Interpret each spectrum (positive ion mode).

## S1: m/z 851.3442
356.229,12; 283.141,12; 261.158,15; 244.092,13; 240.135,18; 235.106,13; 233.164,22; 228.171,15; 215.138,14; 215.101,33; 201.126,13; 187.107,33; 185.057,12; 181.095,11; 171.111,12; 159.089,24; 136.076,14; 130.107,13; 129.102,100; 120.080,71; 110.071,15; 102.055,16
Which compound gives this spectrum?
By mass alone: 102.055 C4H8NO2+. RT = 6.4 min

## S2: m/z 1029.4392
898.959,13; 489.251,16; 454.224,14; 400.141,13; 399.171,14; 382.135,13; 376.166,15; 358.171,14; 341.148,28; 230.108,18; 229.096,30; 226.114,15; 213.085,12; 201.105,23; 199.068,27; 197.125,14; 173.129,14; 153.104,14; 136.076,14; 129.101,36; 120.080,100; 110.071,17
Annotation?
Unassigned. RT = 6.4 min

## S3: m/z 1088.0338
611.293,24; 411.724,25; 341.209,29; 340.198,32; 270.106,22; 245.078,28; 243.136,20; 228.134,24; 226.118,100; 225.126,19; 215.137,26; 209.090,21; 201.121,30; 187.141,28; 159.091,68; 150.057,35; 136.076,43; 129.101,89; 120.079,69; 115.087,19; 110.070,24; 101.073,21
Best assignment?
By mass alone: 115.087 C5H11N2O+. RT = 6.4 min

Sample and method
Organism or sample type: Homo sapiens
MS platform: maXis
Sample: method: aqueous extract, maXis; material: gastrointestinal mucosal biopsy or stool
Project: Human dataset
